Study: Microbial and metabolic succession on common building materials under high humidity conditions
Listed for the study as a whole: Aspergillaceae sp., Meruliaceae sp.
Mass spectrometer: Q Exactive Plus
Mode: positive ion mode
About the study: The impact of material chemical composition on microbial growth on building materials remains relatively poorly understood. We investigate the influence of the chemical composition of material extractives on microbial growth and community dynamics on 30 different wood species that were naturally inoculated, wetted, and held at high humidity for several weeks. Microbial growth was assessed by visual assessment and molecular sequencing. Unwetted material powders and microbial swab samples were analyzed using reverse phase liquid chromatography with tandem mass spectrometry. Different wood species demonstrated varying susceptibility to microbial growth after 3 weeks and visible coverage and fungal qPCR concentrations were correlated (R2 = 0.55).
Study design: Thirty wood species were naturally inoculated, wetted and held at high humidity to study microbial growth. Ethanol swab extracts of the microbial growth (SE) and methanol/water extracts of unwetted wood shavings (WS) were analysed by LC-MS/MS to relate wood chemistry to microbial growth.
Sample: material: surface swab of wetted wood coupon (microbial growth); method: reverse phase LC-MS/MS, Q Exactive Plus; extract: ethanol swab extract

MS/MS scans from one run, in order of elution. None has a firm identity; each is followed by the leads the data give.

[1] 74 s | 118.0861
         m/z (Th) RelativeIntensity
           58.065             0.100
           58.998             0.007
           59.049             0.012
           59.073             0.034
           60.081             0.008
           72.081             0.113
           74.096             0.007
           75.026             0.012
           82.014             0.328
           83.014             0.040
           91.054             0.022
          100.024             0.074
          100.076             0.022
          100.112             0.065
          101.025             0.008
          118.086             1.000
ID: Composition C5H12NO2+; not identified further.

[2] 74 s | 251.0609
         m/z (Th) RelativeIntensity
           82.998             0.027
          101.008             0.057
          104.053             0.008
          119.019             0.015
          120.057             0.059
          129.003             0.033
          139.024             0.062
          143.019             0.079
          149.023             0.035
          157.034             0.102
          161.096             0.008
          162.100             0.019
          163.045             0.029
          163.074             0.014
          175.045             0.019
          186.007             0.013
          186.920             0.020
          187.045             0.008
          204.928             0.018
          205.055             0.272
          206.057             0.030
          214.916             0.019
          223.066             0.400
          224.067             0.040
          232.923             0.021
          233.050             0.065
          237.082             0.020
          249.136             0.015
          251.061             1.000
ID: Precursor loses H2O to 233.050, CO to 223.066, CH2O2 to 205.055.

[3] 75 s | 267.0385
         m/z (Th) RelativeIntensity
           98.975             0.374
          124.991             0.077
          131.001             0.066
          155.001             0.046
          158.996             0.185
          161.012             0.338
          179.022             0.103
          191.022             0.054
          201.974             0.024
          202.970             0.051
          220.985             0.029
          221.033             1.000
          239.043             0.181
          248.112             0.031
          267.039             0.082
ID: Reads as calcium adduct ion (CaC7H15O8+).

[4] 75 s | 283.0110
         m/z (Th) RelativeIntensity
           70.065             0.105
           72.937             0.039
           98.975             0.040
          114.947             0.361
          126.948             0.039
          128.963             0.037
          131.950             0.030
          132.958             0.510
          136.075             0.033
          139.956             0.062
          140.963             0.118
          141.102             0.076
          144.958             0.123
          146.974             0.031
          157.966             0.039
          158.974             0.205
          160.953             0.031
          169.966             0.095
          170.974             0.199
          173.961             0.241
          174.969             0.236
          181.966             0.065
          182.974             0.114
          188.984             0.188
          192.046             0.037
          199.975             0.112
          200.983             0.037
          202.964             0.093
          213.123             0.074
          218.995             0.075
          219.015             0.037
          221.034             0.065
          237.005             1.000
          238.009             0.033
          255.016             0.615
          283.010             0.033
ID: Likely inorganic or metal-containing ion.

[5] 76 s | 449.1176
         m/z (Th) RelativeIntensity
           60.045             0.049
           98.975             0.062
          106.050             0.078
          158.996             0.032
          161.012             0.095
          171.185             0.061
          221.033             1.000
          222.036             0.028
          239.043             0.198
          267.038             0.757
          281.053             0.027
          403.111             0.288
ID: Precursor loses CH2O2 to 403.111. Low-mass fragments fit 171.185 C10H23N2+, 106.050 C3H8NO3+.

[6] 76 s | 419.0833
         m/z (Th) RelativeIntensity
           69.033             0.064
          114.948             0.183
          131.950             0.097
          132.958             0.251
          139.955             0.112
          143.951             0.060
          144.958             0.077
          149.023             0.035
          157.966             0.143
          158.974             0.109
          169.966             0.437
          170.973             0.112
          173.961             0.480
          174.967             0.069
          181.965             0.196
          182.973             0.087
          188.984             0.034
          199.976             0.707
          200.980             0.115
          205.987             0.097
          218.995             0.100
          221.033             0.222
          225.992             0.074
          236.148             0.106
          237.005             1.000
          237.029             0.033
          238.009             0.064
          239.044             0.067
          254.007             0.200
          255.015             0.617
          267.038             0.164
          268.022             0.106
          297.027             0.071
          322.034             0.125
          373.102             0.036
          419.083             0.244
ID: Reads as iron adduct ion (FeC12H27O12+). This scan alone may not settle the call.

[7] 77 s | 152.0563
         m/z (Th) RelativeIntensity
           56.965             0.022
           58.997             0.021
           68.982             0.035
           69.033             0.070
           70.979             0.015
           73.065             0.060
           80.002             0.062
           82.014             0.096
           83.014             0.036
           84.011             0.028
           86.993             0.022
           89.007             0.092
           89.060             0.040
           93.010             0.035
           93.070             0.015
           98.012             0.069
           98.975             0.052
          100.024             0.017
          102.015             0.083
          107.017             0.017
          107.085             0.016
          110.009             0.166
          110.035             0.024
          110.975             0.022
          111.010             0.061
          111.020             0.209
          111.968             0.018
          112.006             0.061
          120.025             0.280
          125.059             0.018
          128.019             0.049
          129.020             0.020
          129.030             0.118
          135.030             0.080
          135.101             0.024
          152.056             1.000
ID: Ion formula probably C5H6N5O+.

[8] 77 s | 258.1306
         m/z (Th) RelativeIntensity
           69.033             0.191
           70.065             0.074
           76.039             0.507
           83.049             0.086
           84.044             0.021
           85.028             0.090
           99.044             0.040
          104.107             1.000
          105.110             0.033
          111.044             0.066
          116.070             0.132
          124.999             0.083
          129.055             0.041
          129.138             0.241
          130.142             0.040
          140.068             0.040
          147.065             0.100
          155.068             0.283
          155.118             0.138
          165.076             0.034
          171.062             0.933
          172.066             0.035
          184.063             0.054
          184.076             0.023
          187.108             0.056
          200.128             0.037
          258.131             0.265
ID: Low-mass fragments fit 155.118 C8H15N2O+, 116.070 C5H10NO2+, 104.107 C5H14NO+, 76.039 C2H6NO2+, 70.065 C4H8N+. Commonly read as 104.107 (choline), though other structures fit.

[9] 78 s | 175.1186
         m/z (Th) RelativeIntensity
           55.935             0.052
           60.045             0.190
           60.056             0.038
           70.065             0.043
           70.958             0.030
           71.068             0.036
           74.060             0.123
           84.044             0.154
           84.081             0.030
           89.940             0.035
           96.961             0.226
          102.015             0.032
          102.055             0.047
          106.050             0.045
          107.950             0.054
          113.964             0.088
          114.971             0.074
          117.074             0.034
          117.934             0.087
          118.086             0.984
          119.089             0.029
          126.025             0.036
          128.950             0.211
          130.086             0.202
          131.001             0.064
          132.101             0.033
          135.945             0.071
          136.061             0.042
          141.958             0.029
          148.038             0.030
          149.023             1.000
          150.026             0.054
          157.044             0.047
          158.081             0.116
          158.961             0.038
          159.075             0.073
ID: Ion formula probably C6H15N4O2+.

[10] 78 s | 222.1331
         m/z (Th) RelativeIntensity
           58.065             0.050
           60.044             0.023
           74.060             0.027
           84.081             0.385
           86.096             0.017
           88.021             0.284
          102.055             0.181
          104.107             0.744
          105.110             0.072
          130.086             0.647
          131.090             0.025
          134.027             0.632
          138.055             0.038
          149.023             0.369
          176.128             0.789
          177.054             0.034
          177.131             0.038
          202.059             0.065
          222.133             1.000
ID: Precursor loses CH2O2 to 176.128. Tentative formulas, best first: C9H20NO5+ (58% of fragment height). Top candidate: [M+H]+ of C9H19NO5. Under C9H20NO5+: assigned ions: 176.128 C8H18NO3+, 138.055 C7H8NO2+, 130.086 C6H12NO2+, 104.107 C5H14NO+, 102.055 C4H8NO2+, 84.081 C5H10N+, 58.065 C3H8N+.

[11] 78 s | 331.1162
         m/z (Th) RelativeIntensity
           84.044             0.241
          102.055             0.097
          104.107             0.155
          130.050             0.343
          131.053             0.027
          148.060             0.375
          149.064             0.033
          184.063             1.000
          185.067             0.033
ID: Low-mass fragments fit 148.060 C5H10NO4+, 130.050 C5H8NO3+, 104.107 C5H14NO+, 102.055 C4H8NO2+, 84.044 C4H6NO+. Commonly read as 104.107 (choline), 84.044 (glutamate or glutamine fragment), though other structures fit. Tentative formulas, best first: C13H20ClN4O4+ (89% of fragment height).

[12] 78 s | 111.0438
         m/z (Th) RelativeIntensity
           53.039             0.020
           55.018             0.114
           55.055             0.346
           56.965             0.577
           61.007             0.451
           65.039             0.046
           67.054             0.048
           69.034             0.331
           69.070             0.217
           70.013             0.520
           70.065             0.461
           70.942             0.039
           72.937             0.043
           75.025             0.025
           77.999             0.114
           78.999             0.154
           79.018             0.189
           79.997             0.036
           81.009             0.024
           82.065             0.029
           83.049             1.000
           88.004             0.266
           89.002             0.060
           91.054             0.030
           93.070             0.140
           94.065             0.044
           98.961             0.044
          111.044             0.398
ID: Precursor loses CO to 83.049, CH4O to 79.018, C2H2O to 69.034. Low-mass fragments fit 83.049 C5H7O+, 79.018 C5H3O+, 69.034 C4H5O+, 55.055 C4H7+, 55.018 C3H3O+.

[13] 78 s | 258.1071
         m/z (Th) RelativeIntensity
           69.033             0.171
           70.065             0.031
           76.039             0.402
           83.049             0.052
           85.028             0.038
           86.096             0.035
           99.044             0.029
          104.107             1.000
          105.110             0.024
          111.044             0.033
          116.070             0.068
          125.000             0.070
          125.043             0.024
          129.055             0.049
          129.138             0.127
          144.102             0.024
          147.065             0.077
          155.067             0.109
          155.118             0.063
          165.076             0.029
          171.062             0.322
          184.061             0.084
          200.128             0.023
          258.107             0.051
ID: Low-mass fragments fit 155.118 C8H15N2O+, 147.065 C6H11O4+, 116.070 C5H10NO2+, 104.107 C5H14NO+, 83.049 C5H7O+, 76.039 C2H6NO2+, 69.033 C4H5O+. Commonly read as 104.107 (choline), though other structures fit.

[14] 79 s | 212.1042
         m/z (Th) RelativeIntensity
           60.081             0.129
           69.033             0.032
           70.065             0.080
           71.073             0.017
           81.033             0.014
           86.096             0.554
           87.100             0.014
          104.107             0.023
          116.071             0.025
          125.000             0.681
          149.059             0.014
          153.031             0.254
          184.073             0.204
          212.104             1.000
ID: Likely 2-[ethoxy(hydroxy)phosphoryl]oxyethyl-trimethylazanium, CCOP(=O)(O)OCC[N+](C)(C)C (C7H19NO4P, [M]+).
Peak assignments: 212.104 = precursor; 184.073 = C5H15NO4P+ phosphocholine head group; 153.031 = C4H10O4P+ (C3H9N lost); 125.000 = C2H6O4P+ (C5H13N lost); 86.096 = C5H12N+; 70.065 = C4H8N+; 69.033 = C4H5O+; 60.081 = C3H10N+ protonated trimethylamine
Chance of each structure for C7H19NO4P [M]+: 2-[ethoxy(hydroxy)phosphoryl]oxyethyl-trimethylazanium, CCOP(=O)(O)OCC[N+](C)(C)C 79%; other 21%

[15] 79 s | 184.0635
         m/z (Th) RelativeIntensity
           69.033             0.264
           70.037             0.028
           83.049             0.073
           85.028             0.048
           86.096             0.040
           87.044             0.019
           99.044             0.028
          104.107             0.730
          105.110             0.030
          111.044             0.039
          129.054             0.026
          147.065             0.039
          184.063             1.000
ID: Ion formula probably C5H14NO4S+. Class: Organic sulfuric acids and derivatives.
Peak assignments: 184.063 = precursor; 104.107 = C5H14NO+ (SO3 lost); 86.096 = C5H12N+ (H2O4S lost); 85.028 = C4H5O2+ (CH9NO2S lost); 83.049 = C5H7O+; 69.033 = C4H5O+

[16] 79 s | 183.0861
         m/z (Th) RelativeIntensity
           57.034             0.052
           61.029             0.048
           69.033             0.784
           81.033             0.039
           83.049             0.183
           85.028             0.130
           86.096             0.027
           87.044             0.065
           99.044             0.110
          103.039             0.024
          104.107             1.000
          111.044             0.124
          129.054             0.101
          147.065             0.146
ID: [M+H]+ of C6H14O6; probably Mannitol, OCC(O)C(O)C(O)C(O)CO or a near isomer. Class: Organooxygen compounds.
Peak assignments: 147.065 = C6H11O4+ (2 H2O lost); 129.054 = C6H9O3+ (3 H2O lost); 111.044 = C6H7O2+ (H8O4 lost); 99.044 = C5H7O2+ (CH8O4 lost); 87.044 = C4H7O2+ (C2H8O4 lost); 85.028 = C4H5O2+ (C2H10O4 lost); 83.049 = C5H7O+; 69.033 = C4H5O+; 61.029 = C2H5O2+; 57.034 = C3H5O+
Chance of each structure for C6H14O6 [M+H]+: Mannitol, OCC(O)C(O)C(O)C(O)CO 88%; other 12%
